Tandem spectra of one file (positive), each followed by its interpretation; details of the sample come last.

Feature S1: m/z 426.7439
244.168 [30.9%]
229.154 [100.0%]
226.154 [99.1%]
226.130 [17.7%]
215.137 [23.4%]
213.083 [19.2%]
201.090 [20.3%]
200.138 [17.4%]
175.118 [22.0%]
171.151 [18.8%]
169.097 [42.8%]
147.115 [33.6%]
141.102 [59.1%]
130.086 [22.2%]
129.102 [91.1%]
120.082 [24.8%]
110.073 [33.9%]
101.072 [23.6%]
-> Small ions: 101.072 C4H9N2O+. Observed at 3.0 min.

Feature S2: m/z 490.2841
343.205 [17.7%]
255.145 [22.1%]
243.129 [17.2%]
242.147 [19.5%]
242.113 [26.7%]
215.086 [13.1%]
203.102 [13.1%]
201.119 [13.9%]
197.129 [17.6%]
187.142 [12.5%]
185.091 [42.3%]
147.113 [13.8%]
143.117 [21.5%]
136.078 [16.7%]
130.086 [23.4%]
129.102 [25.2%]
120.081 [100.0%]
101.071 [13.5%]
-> Small ions: 101.071 C4H9N2O+. Observed at 3.1 min.

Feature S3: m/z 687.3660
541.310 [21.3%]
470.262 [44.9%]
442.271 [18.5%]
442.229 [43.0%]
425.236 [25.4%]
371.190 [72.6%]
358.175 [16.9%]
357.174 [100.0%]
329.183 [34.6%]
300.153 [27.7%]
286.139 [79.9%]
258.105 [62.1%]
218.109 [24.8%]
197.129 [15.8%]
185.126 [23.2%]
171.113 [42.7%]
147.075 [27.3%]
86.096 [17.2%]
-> Losses from the precursor: C6H10O4 to 541.310. Small ions: 147.075 C5H11N2O3+, 86.096 C5H12N+. Possible markers: 86.096 (leucine or isoleucine immonium). Observed at 3.1 min.

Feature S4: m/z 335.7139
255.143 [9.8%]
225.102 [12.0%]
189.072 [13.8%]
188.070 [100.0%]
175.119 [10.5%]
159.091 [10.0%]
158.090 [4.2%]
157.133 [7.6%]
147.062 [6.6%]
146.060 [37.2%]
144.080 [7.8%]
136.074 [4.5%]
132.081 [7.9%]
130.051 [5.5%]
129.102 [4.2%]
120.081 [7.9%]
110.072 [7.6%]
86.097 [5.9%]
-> Small ions: 132.081 C9H10N+, 86.097 C5H12N+. Observed at 3.1 min.

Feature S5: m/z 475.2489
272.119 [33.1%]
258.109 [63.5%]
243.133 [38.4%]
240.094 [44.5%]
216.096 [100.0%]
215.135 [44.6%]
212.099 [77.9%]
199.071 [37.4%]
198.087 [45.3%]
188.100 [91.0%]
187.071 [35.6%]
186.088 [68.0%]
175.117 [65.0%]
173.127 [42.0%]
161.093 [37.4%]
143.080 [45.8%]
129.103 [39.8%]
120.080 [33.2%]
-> Small ions: 129.103 C6H13N2O+. Observed at 3.2 min.

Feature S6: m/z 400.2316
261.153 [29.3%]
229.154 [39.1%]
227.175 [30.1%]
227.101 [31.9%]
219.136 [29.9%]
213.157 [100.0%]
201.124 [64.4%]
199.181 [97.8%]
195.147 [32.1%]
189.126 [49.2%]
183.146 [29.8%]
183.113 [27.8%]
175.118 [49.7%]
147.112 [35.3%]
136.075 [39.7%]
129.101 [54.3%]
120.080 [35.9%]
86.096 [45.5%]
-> Small ions: 86.096 C5H12N+. Possible markers: 86.096 (leucine or isoleucine immonium). Observed at 3.2 min.

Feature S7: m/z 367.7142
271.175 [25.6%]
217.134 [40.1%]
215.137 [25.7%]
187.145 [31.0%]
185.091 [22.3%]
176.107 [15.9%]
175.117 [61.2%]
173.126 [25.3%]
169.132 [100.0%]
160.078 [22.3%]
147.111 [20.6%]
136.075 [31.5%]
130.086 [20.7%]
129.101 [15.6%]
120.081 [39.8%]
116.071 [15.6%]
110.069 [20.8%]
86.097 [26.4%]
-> Small ions: 147.111 C6H15N2O2+, 116.071 C5H10NO2+, 86.097 C5H12N+. Possible markers: 86.097 (leucine or isoleucine immonium). Observed at 3.3 min.

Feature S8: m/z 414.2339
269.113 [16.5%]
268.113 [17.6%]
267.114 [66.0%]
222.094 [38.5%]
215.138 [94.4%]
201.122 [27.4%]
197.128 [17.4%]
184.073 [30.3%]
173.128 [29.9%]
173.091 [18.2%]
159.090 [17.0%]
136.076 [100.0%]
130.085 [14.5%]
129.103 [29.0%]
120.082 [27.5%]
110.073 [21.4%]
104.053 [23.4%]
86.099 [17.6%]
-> Small ions: 129.103 C6H13N2O+. Observed at 3.3 min.

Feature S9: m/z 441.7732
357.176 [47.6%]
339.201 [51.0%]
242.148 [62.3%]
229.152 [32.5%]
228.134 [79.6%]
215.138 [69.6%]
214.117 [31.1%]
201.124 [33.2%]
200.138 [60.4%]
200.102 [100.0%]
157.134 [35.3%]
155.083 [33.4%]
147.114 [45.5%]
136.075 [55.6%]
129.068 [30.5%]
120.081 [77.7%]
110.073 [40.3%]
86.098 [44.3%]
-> No annotation. Observed at 3.3 min.

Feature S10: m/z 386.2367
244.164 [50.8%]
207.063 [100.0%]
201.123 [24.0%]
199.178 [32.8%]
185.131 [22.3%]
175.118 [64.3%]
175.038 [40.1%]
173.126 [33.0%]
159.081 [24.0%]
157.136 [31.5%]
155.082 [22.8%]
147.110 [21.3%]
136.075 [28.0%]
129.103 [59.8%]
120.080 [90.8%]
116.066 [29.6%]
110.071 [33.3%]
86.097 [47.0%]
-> Small ions: 129.103 C6H13N2O+, 86.097 C5H12N+. Possible markers: 86.097 (leucine or isoleucine immonium). Observed at 3.3 min.

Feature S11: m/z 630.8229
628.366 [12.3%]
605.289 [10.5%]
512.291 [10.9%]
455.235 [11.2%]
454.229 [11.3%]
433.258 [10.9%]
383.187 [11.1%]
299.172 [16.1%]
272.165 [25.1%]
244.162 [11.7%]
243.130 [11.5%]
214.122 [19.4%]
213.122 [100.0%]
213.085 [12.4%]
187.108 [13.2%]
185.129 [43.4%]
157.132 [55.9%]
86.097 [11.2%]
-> Small ions: 86.097 C5H12N+. Observed at 3.4 min.

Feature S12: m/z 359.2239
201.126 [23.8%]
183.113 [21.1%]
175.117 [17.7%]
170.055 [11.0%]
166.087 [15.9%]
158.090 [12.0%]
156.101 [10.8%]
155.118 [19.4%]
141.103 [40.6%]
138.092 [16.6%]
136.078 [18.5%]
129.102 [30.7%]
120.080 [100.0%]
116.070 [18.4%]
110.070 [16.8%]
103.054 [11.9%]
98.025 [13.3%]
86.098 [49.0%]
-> Small ions: 141.103 C7H13N2O+, 116.070 C5H10NO2+, 103.054 C8H7+, 98.025 C4H4NO2+. Observed at 3.4 min.

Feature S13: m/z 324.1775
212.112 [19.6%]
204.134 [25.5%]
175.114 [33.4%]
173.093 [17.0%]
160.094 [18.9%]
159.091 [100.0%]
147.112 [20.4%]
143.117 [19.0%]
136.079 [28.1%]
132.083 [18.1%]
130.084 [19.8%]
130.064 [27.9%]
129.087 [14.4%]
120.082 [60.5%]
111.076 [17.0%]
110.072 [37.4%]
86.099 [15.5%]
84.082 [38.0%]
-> Small ions: 147.112 C6H15N2O2+. Observed at 3.4 min.

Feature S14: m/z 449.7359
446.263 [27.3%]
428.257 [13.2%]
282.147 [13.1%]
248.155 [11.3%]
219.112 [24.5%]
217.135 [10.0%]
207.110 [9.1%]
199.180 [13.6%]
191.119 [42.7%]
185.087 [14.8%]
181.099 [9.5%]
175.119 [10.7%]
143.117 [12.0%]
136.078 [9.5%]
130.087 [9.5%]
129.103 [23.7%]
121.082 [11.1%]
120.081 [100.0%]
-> Small ions: 129.103 C6H13N2O+. Observed at 3.4 min.

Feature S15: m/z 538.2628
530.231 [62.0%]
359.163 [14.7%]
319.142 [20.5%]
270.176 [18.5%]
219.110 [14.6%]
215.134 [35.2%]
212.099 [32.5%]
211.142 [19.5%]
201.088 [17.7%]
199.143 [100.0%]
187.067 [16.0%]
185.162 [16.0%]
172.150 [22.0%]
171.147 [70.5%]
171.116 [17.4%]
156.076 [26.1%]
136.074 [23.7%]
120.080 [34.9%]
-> Unassigned. Observed at 3.5 min.

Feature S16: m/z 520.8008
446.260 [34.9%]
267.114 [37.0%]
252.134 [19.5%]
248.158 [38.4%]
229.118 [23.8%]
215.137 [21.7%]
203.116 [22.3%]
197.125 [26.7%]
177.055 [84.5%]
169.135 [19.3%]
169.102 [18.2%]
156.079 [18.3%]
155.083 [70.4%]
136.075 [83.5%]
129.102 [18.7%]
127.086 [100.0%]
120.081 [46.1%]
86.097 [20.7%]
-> Small ions: 86.097 C5H12N+. Possible markers: 86.097 (leucine or isoleucine immonium). Observed at 3.6 min.

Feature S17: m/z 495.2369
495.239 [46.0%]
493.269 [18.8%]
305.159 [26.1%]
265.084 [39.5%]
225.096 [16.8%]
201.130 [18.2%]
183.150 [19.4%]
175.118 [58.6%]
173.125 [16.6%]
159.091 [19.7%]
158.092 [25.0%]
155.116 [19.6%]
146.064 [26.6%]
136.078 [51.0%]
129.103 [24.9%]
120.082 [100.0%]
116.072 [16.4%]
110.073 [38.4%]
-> Small ions: 129.103 C6H13N2O+. Observed at 3.6 min.

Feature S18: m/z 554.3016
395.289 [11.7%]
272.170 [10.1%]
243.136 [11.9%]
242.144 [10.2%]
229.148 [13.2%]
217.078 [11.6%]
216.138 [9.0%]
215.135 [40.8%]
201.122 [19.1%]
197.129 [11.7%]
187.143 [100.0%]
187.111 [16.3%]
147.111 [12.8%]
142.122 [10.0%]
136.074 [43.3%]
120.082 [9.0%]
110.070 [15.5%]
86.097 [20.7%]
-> Small ions: 147.111 C6H15N2O2+, 86.097 C5H12N+. Possible markers: 86.097 (leucine or isoleucine immonium). Observed at 3.7 min.

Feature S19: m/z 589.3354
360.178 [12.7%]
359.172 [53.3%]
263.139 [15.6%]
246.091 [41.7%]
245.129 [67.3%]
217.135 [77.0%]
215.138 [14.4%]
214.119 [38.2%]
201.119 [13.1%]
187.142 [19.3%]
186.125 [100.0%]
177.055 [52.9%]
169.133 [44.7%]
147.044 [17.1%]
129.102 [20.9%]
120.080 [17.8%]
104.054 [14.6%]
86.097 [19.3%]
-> Small ions: 86.097 C5H12N+. Possible markers: 86.097 (leucine or isoleucine immonium). Observed at 3.8 min.

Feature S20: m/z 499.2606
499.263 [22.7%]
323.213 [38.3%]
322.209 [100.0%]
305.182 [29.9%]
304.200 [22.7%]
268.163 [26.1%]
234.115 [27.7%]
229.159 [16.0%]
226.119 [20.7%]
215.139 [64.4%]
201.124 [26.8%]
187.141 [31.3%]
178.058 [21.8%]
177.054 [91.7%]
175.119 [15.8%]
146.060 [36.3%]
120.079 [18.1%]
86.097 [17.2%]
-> Small ions: 86.097 C5H12N+. Possible markers: 86.097 (leucine or isoleucine immonium). Observed at 3.8 min.

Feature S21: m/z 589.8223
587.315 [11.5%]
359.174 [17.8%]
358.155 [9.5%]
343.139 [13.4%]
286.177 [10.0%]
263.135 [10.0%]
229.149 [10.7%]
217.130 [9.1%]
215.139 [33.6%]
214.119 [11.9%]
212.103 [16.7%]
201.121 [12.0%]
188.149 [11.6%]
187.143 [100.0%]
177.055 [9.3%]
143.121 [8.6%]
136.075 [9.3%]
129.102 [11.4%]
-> Unassigned. Observed at 3.8 min.

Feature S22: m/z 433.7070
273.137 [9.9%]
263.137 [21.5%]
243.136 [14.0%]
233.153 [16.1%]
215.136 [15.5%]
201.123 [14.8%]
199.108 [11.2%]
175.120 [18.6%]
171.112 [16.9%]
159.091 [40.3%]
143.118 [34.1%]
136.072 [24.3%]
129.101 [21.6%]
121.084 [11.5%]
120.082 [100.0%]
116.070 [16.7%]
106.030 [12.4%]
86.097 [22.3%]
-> Small ions: 116.070 C5H10NO2+, 86.097 C5H12N+. Possible markers: 86.097 (leucine or isoleucine immonium). Observed at 3.9 min.

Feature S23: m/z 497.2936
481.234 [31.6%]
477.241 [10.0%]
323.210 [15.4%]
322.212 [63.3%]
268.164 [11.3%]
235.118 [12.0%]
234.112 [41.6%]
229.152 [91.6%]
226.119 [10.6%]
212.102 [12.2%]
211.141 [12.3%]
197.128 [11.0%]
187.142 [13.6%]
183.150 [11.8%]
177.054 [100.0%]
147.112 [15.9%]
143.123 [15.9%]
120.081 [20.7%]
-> No confident match or formula. Observed at 3.9 min.

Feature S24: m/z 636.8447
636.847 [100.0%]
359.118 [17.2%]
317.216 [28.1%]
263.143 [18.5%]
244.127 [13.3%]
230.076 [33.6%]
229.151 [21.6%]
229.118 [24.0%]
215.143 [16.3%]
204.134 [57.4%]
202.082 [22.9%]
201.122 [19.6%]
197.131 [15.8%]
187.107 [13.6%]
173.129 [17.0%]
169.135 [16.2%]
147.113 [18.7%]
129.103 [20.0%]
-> Small ions: 129.103 C6H13N2O+. Observed at 4.0 min.

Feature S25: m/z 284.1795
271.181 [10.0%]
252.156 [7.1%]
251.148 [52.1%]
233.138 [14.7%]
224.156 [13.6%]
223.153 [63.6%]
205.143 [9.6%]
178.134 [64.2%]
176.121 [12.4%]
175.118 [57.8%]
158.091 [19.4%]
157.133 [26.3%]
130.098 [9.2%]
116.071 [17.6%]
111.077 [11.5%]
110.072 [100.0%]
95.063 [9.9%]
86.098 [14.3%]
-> No annotation. Observed at 4.0 min.

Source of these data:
Organism or sample type: Mus musculus
Instrument: maXis
Method: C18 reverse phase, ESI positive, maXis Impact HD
Extract: methanol-water (7:3)
Background: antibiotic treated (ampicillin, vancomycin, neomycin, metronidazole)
Treatment: gavage of Glycocholic acid
Health: healthy
Material: ileum
Dataset: Antibiotic Mice All Tissue
